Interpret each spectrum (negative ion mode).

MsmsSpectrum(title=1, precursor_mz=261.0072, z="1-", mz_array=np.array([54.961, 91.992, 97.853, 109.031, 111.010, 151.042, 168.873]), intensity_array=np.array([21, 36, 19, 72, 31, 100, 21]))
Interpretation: Tentative composition C9H9O7S-. Another ion of the same compound would help confirm this. Retention time: 2.8 min. Energy setting: 53.

MsmsSpectrum(title=2, precursor_mz=228.9945, mz_array=np.array([68.996, 112.987, 182.990]), intensity_array=np.array([100, 29, 8]), assignment=["CF3-", "", "C3HF6O2-"])
Interpretation: Tentative composition C4H3F6O4-. (p = 0.84). Retention time: 3.2 min. Energy setting: 53.

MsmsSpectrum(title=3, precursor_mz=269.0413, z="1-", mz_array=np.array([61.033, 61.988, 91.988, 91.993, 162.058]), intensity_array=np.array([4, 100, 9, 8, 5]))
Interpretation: Composition C10H9N2O7-; not identified further. This scan alone may not settle the call. (p = 0.91). Retention time: 3.0 min. Energy setting: 53.

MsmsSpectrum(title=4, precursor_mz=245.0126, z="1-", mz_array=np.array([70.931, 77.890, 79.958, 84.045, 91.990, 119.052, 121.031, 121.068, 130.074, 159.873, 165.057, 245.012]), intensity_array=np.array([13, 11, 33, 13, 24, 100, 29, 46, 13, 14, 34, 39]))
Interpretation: Composition C9H9O6S-; not identified further. Retention time: 2.9 min. Energy setting: 53.

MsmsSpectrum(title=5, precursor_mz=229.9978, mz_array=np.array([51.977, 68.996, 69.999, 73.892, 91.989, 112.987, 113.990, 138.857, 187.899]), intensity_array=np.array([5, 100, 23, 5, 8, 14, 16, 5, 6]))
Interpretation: Tentative composition C4H3F6O4-. What was isolated is the M+1 isotope of that ion. (p = 0.55). Retention time: 3.1 min. Energy setting: 53.

MsmsSpectrum(title=6, precursor_mz=494.2577, mz_array=np.array([79.958, 80.966, 91.988, 91.993, 99.039, 103.867, 126.116, 135.114, 285.872, 424.509, 494.259]), intensity_array=np.array([100, 21, 12, 9, 9, 10, 8, 9, 9, 10, 82]), assignment=["", "HO3S-", "", "", "", "", "", "", "", "", "C26H40NO6S- precursor"])
Interpretation: Tentative composition C26H40NO6S-. Another ion of the same compound would help confirm this. (p = 0.86). Retention time: 2.9 min. Energy setting: 53.

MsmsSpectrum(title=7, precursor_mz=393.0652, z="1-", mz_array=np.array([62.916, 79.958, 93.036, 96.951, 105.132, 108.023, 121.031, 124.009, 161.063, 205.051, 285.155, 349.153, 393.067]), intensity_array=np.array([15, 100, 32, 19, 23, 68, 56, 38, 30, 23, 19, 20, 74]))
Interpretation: C18H17O8S-; most likely C18H18O8S as [M-H]-. No structure assigned. Retention time: 2.7 min. Energy setting: 53.

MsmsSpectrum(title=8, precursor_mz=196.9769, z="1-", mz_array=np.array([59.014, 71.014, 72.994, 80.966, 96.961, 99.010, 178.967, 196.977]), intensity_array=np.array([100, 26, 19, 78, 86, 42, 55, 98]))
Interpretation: Neutral losses: H2O to 178.967. By mass alone: 72.994 C2HO3-, 71.014 C3H3O2-, 59.014 C2H3O2-. Retention time: 3.1 min. Energy setting: 53.

MsmsSpectrum(title=9, precursor_mz=228.9944, mz_array=np.array([68.996, 112.987, 182.990]), intensity_array=np.array([100, 28, 8]), assignment=["CF3-", "", "C3HF6O2-"])
Interpretation: Tentative composition C4H3F6O4-. (p = 0.84). Retention time: 2.8 min. Energy setting: 53.

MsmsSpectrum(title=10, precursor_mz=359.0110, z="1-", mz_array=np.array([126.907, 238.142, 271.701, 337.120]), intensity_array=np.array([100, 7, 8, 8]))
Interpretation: Likely inorganic or metal-containing ion. (p = 0.65). Retention time: 3.1 min. Energy setting: 53.

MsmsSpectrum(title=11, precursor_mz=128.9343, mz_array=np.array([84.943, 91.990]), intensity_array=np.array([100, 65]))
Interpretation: Likely inorganic or metal-containing ion. This scan alone may not settle the call. (p = 0.78). Retention time: 3.2 min. Energy setting: 53.

MsmsSpectrum(title=12, precursor_mz=228.9945, z="1-", mz_array=np.array([68.996, 69.999, 90.935, 91.990, 91.995, 112.987, 113.991, 183.994]), intensity_array=np.array([100, 31, 6, 26, 8, 17, 12, 7]), assignment=["CF3-", "", "", "", "", "", "", ""])
Interpretation: Composition C4H3F6O4-; not identified further. This scan alone may not settle the call. (p = 0.97). Retention time: 2.7 min. Energy setting: 53.

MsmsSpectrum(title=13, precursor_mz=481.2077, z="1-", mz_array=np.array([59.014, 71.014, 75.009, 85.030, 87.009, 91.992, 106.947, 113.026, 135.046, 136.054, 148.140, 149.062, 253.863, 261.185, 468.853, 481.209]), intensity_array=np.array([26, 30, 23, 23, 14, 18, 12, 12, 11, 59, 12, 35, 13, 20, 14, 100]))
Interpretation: Tentative composition C24H33O10-. This scan alone may not settle the call. Retention time: 2.8 min. Energy setting: 53.

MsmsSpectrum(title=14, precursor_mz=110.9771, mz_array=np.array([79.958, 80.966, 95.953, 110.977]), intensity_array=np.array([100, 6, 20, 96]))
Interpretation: Likely inorganic or metal-containing ion. (p = 0.80). Retention time: 2.9 min. Energy setting: 53.

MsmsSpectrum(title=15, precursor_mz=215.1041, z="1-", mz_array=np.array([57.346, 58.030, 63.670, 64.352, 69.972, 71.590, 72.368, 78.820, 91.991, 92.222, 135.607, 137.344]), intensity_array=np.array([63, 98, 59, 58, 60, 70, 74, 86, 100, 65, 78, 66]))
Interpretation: Tentative composition C9H15N2O4-. This scan alone may not settle the call. Much of the strong signal is not assigned to this ion. Retention time: 2.8 min. Energy setting: 53.

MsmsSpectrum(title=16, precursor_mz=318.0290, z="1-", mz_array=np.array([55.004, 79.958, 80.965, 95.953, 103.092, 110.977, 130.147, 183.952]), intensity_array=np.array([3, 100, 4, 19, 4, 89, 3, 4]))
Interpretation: Likely inorganic or metal-containing ion. (p = 0.80). Retention time: 3.0 min. Energy setting: 53.

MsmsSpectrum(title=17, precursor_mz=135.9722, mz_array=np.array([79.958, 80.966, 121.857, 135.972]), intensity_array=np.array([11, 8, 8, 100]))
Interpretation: Likely inorganic or metal-containing ion. This scan alone may not settle the call. (p = 0.78). Retention time: 2.9 min. Energy setting: 53.

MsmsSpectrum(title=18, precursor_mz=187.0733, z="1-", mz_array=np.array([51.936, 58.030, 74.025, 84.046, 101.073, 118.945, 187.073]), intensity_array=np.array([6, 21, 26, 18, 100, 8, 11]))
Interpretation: Neutral losses: C3H2O3 to 101.073, C5H7NO3 to 58.030. By mass alone: 74.025 C2H4NO2-, 58.030 C2H4NO-. Retention time: 2.7 min. Energy setting: 53.

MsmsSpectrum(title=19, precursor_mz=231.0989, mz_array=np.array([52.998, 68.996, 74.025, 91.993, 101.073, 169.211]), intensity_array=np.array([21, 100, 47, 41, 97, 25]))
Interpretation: C9H15N2O5-; most likely C9H16N2O5 as [M-H]-. No structure assigned. Much of the strong signal is not assigned to this ion. Retention time: 2.9 min. Energy setting: 53.

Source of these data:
Instrument: Thermo Q Exactive Orbitrap
Run type: pooled QC
Sample: treatment group: Quality Control; chromatography: HILIC; Merck SeQuant ZIC-HILIC (150 x 2.1 mm, 5 µm); material: Duodenum; sample source: Quality Control
Dataset: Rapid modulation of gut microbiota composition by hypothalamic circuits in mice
